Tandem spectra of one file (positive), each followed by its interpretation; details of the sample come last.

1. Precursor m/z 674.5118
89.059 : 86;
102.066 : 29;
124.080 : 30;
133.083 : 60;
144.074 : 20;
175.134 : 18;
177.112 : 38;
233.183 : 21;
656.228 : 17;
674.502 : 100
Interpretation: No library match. No confident formula. Low-mass fragments fit 89.059 C4H9O2+. Elutes at 326 s.

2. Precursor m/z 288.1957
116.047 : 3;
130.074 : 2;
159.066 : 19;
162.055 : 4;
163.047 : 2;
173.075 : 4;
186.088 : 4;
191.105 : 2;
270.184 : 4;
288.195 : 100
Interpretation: Ion formula C18H26NO2+; adduct and structure open. Elutes at 332 s.

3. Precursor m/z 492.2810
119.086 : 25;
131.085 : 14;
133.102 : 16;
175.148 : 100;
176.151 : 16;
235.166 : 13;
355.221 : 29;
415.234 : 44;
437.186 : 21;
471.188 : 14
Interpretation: Ion formula C23H42NO10+; adduct and structure open. A better scan would help confirm this. Estimated probability 0.90. Elutes at 334 s.
Peak formulas, by exact mass: 119.086 = C9H11+; 131.085 = C10H11+; 175.148 = C13H19+; 415.234 = C21H35O8+

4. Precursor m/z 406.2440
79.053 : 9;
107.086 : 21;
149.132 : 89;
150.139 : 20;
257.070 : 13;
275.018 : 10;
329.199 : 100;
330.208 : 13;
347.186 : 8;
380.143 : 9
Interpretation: Tentative composition C19H36NO8+. A better scan would help confirm this. Elutes at 323 s.

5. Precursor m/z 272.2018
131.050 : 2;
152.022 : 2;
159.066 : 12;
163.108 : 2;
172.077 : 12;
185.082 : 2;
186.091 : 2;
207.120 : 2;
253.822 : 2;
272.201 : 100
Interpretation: Ion formula C18H26NO+; adduct and structure open. A better scan would help confirm this. Elutes at 333 s.

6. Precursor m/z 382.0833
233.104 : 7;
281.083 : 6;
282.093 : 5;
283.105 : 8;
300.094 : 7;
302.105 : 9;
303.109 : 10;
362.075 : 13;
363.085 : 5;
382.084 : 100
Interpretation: [M+H]+ of C17H14F3N3O2S; best candidate, uncertain: celecoxib, Cc1ccc(-c2cc(C(F)(F)F)nn2-c2ccc(S(N)(=O)=O)cc2)cc1. Class: Azoles. Estimated probability 0.58. Elutes at 335 s.
Peak formulas, by exact mass: 281.083 = C17H12FNO2+•; 282.093 = C17H13FNO2+; 303.109 = C17H14F3N2+; 362.075 = C17H14F2N3O2S+; 363.085 = C17H15F2N3O2S+•; 382.084 = C17H15F3N3O2S+ precursor
Ranked candidates for C17H14F3N3O2S [M+H]+: celecoxib, Cc1ccc(-c2cc(C(F)(F)F)nn2-c2ccc(S(N)(=O)=O)cc2)cc1, p=58%; Cc1ccc(-n2nc(C(F)(F)F)cc2-c2ccc(S(N)(=O)=O)cc2)cc1, p=5%; Cc1cccc(-c2cc(C(F)(F)F)nn2-c2ccc(S(N)(=O)=O)cc2)c1, p=5%; none of these, p=32%

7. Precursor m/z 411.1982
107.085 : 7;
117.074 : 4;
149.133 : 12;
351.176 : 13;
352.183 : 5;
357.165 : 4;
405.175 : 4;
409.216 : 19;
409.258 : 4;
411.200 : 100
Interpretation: Tentative composition C19H32NaO8+. Elutes at 321 s.

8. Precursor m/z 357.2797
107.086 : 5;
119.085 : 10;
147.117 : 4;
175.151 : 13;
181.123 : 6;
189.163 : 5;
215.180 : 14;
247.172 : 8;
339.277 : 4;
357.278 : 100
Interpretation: Ion formula C24H37O2+; adduct and structure open. Elutes at 330 s.

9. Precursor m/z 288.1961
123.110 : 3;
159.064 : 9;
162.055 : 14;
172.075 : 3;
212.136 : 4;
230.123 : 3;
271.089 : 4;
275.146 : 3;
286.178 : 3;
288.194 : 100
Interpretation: Ion formula C18H26NO2+; adduct and structure open. Elutes at 332 s.

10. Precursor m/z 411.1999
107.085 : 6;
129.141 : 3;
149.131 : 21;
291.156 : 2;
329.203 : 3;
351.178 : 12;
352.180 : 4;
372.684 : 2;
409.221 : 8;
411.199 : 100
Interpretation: Tentative composition C19H32NaO8+. A better scan would help confirm this. Estimated probability 0.89. Elutes at 322 s.
Peak formulas, by exact mass: 107.085 = C8H11+; 291.156 = C15H24NaO4+; 351.178 = C17H28NaO6+; 411.199 = C19H32NaO8+ precursor

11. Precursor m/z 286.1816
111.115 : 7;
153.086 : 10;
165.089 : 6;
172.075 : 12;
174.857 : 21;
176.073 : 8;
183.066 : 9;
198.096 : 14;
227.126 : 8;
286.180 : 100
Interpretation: Tentative composition C18H24NO2+. A better scan would help confirm this. Elutes at 326 s.

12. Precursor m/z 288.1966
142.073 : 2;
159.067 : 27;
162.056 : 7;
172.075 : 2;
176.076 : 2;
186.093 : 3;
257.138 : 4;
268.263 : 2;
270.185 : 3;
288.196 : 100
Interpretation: Ion formula C18H26NO2+; adduct and structure open. A better scan would help confirm this. Estimated probability 0.94. Elutes at 333 s.
Peak formulas, by exact mass: 159.067 = C10H9NO+•; 172.075 = C11H10NO+; 270.185 = C18H24NO+; 288.196 = C18H26NO2+ precursor

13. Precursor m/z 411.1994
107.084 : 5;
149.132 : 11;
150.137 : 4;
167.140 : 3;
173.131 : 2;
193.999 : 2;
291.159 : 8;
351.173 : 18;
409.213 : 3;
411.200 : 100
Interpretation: Tentative composition C19H32NaO8+. Elutes at 323 s.

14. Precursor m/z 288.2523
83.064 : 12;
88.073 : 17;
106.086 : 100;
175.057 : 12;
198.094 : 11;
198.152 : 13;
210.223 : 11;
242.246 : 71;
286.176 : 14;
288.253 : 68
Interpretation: [M+H]+ of C16H33NO3; a weak lead is Lauryl diethanolamide, CCCCCCCCCCCC(=O)N(CCO)CCO or something close to it. Estimated probability 0.60. Elutes at 322 s.
Peak formulas, by exact mass: 106.086 = C4H12NO2+; 242.246 = C15H32NO+; 288.253 = C16H34NO3+ precursor
Ranked candidates for C16H33NO3 [M+H]+: Lauryl diethanolamide, CCCCCCCCCCCC(=O)N(CCO)CCO, p=39%; none of these, p=61%

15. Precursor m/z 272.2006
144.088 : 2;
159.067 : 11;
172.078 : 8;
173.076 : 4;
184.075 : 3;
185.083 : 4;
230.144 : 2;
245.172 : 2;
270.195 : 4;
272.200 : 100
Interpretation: C18H26NO+; most likely C18H25NO as [M+H]+. No structure assigned. Elutes at 331 s.

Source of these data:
Organism: Homo sapiens
Acquired on: maXis impact HD
Study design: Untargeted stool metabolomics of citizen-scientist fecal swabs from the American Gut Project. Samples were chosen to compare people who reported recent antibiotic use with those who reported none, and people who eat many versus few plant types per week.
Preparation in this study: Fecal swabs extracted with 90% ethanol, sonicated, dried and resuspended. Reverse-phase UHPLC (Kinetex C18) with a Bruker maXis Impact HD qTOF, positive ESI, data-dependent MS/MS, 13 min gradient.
Extract: 90% ethanol-water
Method: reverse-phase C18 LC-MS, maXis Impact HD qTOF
Material: stool (fecal swab)
Project: American Gut Phase 1 - Metabolomics
Keywords: human, stool, fecal, metabolome
Repository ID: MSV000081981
